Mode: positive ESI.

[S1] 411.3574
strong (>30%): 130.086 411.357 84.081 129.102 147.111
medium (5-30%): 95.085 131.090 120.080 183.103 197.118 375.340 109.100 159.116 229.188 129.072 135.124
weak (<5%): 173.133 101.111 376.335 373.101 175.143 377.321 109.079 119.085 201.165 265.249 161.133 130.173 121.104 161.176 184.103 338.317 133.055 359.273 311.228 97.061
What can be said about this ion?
Ion C24H47N2O3+, likely [M+H]+ of C24H46N2O3; structure open. Likely class: Carboxylic acids and derivatives. A better scan would help confirm this. RT 6.3 min.

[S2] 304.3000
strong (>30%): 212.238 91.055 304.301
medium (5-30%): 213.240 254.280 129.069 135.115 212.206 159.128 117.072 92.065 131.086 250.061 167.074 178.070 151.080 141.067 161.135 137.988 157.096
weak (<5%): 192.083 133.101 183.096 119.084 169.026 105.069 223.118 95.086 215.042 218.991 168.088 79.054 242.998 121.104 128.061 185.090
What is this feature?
Composition C21H38N+; not identified further. RT 6.2 min.

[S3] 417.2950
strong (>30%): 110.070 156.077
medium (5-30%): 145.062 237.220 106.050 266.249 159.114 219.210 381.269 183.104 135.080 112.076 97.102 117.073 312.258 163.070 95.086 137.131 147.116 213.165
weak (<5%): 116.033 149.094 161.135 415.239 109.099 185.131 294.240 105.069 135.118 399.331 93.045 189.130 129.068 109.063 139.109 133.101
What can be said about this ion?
Ion formula probably C21H41N2O6+. A better scan would help confirm this. RT 6.3 min.

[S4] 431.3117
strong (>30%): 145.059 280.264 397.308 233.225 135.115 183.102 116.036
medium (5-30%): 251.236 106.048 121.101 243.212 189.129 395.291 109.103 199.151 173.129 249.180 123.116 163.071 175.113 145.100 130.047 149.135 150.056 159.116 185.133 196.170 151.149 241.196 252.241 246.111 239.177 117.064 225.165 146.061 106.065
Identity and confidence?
Losses from the precursor: 2 H2O to 395.291. Composition C22H43N2O6+; not identified further. A better scan would help confirm this. RT 6.5 min.

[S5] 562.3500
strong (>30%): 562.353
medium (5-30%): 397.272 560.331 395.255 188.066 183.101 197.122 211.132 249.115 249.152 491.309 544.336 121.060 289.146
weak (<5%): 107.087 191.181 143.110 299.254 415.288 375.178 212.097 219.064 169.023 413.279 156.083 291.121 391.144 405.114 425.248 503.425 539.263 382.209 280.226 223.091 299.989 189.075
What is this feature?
Composition C33H49NNaO5+; not identified further. A better scan would help confirm this. RT 6.3 min.

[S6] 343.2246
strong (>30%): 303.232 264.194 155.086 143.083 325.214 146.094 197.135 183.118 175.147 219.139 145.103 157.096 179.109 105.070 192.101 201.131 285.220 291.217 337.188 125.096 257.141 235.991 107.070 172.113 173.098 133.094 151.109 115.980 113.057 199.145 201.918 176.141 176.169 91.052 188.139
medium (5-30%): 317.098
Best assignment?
Losses from the precursor: H2O to 325.214. Ion formula probably C20H32NaO3+. A better scan would help confirm this. RT 6.8 min.

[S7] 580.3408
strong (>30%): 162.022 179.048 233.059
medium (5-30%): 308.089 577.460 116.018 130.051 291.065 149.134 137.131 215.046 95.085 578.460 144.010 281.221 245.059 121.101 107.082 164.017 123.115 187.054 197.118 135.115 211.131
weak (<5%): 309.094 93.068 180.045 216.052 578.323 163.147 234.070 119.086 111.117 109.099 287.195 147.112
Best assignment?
[M+H]+ of C30H49N3O6S; a weak lead is CC(C)=CCCC(C)=CCCC(C)=CCCC(C)=CCSCC(NC(=O)CCC(N)C(=O)O)C(=O)NCC(=O)O or something close to it. Likely class: Carboxylic acids and derivatives. RT 6.3 min.
Chance of each structure for C30H49N3O6S [M+H]+: CC(C)=CCCC(C)=CCCC(C)=CCCC(C)=CCSCC(NC(=O)CCC(N)C(=O)O)C(=O)NCC(=O)O 0.61; CC(C)=CCCC(C)=CCCC(C)=CCCC(C)=CCNC(CCC(=O)NC(CS)C(=O)NCC(=O)O)C(=O)O 0.09; something else 0.30

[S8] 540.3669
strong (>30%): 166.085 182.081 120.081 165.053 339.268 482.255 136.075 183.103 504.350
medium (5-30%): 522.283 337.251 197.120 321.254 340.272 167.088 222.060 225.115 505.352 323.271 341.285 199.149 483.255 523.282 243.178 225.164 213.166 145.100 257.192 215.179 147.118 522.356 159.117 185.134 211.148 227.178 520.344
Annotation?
Losses from the precursor: H2O to 522.356. Ion formula probably C33H50NO5+. RT 6.3 min.

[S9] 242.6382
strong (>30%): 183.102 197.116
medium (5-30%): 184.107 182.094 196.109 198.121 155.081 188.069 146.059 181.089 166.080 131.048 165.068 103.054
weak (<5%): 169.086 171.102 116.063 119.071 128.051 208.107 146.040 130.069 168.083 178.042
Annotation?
Formula: undetermined. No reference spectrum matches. RT 6.7 min.

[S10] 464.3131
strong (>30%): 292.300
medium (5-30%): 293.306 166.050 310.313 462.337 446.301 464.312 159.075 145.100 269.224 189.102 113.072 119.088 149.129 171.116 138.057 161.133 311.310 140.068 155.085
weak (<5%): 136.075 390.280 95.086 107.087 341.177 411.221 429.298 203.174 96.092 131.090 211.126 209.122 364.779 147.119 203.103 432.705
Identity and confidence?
Losses from the precursor: H2O to 446.301. Likely the lipid LPE O-18:2 (C23H46NO6P, [M+H]+). RT 6.8 min.

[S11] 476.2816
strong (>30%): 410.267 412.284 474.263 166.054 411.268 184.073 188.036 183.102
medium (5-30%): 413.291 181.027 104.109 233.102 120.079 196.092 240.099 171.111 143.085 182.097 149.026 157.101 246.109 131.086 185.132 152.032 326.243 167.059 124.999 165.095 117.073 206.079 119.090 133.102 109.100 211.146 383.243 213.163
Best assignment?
By mass alone: 157.101 C12H13+, 143.085 C11H11+, 131.086 C10H11+. Formula: undetermined. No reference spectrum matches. RT 6.7 min.

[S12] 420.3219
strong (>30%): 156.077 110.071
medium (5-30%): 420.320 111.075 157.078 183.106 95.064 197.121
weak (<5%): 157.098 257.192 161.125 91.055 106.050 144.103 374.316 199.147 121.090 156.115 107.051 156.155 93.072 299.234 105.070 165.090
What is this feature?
Tentatively the lipid FA 18:1 amide of histidine (C24H41N3O3, [M+H]+). RT 6.3 min.

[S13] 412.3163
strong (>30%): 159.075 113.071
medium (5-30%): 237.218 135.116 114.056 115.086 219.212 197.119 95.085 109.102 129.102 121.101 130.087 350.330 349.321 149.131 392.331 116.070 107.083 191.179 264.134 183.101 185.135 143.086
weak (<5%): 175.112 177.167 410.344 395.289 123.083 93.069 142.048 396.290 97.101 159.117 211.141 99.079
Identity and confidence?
Tentatively the lipid FA 16:1 amide of citrulline (C22H41N3O4, [M+H]+). RT 6.3 min.

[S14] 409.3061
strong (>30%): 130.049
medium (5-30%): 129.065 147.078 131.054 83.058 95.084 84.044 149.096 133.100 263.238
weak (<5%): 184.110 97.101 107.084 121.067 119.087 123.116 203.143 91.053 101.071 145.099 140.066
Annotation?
Ion C23H41N2O4+, likely [M+H]+ of C23H40N2O4; structure open. Likely class: Carboxylic acids and derivatives. RT 6.6 min.

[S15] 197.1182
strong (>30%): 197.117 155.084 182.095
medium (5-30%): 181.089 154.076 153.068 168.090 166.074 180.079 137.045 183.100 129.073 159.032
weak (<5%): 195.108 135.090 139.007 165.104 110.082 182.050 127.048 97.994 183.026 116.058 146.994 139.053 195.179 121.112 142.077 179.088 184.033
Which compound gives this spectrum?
Ion formula probably C11H17O3+. May be an in-source fragment. RT 6.6 min.

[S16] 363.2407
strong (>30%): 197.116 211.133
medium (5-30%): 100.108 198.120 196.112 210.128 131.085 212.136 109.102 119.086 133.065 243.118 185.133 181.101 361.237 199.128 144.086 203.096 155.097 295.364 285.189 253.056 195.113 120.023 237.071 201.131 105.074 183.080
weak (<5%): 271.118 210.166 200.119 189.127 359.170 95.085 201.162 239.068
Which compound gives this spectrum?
By mass alone: 131.085 C10H11+, 109.102 C8H13+. Formula: undetermined. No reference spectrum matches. RT 6.5 min.

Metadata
Sample origin: Mus musculus
MS platform: impact
Run details: health: healthy; material: caecum tissue; method: C18 RP-UHPLC, Bruker Maxis Impact, positive ESI; extract: methanol-water (1:1)
Dataset: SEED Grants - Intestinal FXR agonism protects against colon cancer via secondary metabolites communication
